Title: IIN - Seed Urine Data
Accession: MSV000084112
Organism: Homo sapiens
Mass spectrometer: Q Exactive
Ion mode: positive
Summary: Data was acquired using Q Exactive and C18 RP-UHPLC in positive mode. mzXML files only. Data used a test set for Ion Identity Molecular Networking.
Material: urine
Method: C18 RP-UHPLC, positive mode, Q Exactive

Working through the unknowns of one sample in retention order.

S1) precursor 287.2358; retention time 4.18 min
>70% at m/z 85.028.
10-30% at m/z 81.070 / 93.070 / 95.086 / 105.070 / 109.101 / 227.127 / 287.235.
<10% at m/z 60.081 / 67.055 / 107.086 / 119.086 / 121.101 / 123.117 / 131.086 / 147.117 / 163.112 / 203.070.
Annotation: Ion formula probably C20H31O+.

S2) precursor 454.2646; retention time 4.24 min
>70% at m/z 225.185 [C14H25O2+] / 279.156.
30-70% at m/z 95.085 [C7H11+] / 109.101 [C8H13+] / 183.174 [C12H23O+] / 189.164 [C14H21+] / 207.174 [C14H23O+] / 277.178 / 278.179.
10-30% at m/z 81.070 [C6H9+] / 97.101 [C7H13+] / 123.117 [C9H15+] / 133.101 [C10H13+] / 179.179 [C13H23+] / 197.189 [C13H25O+] / 279.184.
<10% at m/z 61.040 / 83.086 [C6H11+].
Annotation: C20H40NO10+; most likely C20H36O10 as [M+NH4]+. No structure assigned. Class: Fatty Acyls. Estimated probability 0.92.

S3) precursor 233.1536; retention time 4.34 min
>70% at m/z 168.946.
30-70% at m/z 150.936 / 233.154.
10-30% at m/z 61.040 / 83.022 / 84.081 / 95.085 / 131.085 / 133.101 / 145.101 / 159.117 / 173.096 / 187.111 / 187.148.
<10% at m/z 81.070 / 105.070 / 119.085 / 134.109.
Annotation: Mass differences fit CH2O2 to 187.148, C2H6O to 187.111. Fragments with one fitting formula: 159.117 C12H15+, 145.101 C11H13+, 133.101 C10H13+, 131.085 C10H11+, 119.085 C9H11+, 105.070 C8H9+, 95.085 C7H11+, 84.081 C5H10N+, 81.070 C6H9+.

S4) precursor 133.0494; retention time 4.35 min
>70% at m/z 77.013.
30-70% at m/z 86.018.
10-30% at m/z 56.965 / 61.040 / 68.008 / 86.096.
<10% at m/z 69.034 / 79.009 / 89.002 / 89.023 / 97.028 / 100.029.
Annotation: Fragments with one fitting formula: 89.023 C3H5O3+.

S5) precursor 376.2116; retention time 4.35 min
>70% at m/z 165.091 [C10H13O2+].
10-30% at m/z 203.107 [C13H15O2+] / 296.124 / 357.270.
<10% at m/z 67.055 [C5H7+] / 79.054 [C6H7+] / 81.070 [C6H9+] / 84.044 [C4H6NO+] / 107.086 [C8H11+] / 109.101 [C8H13+] / 111.954 / 147.117 [C11H15+] / 149.096 [C10H13O+] / 205.123 [C13H17O2+] / 283.168 [C19H23O2+ (C2H7NO3 lost)] / 297.124 / 301.181 [C19H25O3+ (C2H5NO2 lost)] / 376.213 [C21H30NO5+ precursor].
Annotation: Ion formula probably C21H30NO5+. Estimated probability 0.66.

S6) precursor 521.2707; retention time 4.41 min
>70% at m/z 165.091 [C10H13O2+].
30-70% at m/z 345.240 [C20H34NaO3+].
10-30% at m/z 137.060 [C8H9O2+] / 166.094.
<10% at m/z 119.085 [C9H11+] / 147.081 / 327.229 [C20H32NaO2+] / 346.242 / 521.275 [C26H42NaO9+ precursor].
Annotation: C26H42NaO9+; most likely C26H42O9 as [M+Na]+. No structure assigned. This scan alone may not settle the call. Estimated probability 0.78.

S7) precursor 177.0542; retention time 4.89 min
>70% at m/z 149.023 [C8H5O3+ (C2H4 lost)].
30-70% at m/z 130.065.
10-30% at m/z 135.007.
<10% at m/z 90.948 / 98.987 / 114.037 / 114.091 / 116.997 / 119.050 [C8H7O+ (C2H2O2 lost)] / 131.069 / 150.027.
Annotation: [M+H-H2O]+ of C10H10O4; best candidate, uncertain: Monoethyl phthalate, CCOC(=O)c1ccccc1C(=O)O. The call may need more than this one scan. Estimated probability 0.51.
Chance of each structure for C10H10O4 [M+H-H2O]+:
51% Monoethyl phthalate, CCOC(=O)c1ccccc1C(=O)O
49% other

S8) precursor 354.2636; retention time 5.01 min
>70% at m/z 85.028 [C4H5O2+].
30-70% at m/z 354.264 [C20H36NO4+ precursor].
10-30% at m/z 81.070 [C6H9+] / 95.085 [C7H11+].
<10% at m/z 77.961 / 159.119 / 182.231 / 217.765 / 295.188 / 308.900 / 348.987.
Annotation: Ion formula C20H36NO4+; adduct and structure open. Class: Fatty Acyls. This scan alone may not settle the call. Estimated probability 0.97.

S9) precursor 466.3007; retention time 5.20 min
>70% at m/z 255.231 [C16H31O2+].
30-70% at m/z 141.018 [C6H5O4+] / 219.211 [C16H27+] / 237.221 [C16H29O+].
10-30% at m/z 57.070 [C4H9+] / 135.116 [C10H15+] / 163.148 [C12H19+].
<10% at m/z 69.070 [C5H9+] / 71.086 [C5H11+] / 81.070 [C6H9+] / 83.086 [C6H11+] / 85.101 [C6H13+] / 95.085 [C7H11+] / 123.117 [C9H15+] / 137.133 [C10H17+] / 139.112 [C9H15O+] / 149.132 [C11H17+] / 256.235.
Annotation: C22H44NO9+; most likely C22H40O9 as [M+NH4]+. No structure assigned. Estimated probability 0.77.

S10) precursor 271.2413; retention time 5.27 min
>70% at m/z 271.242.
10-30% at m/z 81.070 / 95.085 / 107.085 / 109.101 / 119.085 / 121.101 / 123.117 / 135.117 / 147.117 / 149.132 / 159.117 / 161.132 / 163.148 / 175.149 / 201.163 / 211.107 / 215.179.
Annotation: Mass differences fit C4H8 to 215.179. Fragments with one fitting formula: 163.148 C12H19+, 161.132 C12H17+, 159.117 C12H15+, 149.132 C11H17+, 147.117 C11H15+, 135.117 C10H15+, 123.117 C9H15+, 121.101 C9H13+, 119.085 C9H11+, 109.101 C8H13+, 107.085 C8H11+, 95.085 C7H11+, 81.070 C6H9+.

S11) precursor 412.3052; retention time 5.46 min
>70% at m/z 412.306 [C23H42NO5+ precursor].
10-30% at m/z 69.070 [C5H9+] / 121.101 [C9H13+] / 135.117 [C10H15+] / 191.179 [C14H23+] / 375.162.
<10% at m/z 67.054 [C5H7+] / 85.028 [C4H5O2+] / 95.085 [C7H11+] / 109.101 [C8H13+] / 119.086 [C9H11+] / 133.064 [C9H9O+] / 155.037 / 181.822 / 375.364.
Annotation: Ion formula probably C23H42NO5+. Estimated probability 0.87.

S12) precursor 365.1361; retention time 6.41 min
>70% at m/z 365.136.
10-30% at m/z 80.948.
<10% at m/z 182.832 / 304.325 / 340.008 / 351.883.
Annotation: Ion formula C20H22NaO5+; adduct and structure open. This ion alone may not settle the call.

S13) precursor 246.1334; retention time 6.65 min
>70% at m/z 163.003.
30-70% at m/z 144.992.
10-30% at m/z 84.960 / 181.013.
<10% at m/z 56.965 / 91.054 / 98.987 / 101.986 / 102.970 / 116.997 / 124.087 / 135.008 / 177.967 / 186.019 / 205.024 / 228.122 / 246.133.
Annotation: Fragments with one fitting formula: 124.087 C6H10N3+.

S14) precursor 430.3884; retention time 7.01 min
>70% at m/z 311.294 [C20H39O2+].
10-30% at m/z 312.297 / 430.389 [C25H52NO4+ precursor].
Annotation: Ion formula C25H52NO4+; adduct and structure open. This scan alone may not settle the call. Estimated probability 0.91.

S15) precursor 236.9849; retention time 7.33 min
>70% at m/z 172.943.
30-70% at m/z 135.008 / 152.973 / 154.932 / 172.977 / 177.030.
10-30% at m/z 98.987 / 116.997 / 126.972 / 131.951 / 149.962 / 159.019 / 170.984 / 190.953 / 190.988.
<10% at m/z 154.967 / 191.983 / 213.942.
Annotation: Likely inorganic or metal-containing ion. Estimated probability 0.80.

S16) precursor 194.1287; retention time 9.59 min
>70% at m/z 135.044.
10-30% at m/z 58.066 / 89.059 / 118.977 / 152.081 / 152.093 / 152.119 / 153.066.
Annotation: Ion formula probably C10H16N3O+. This ion alone may not settle the call.
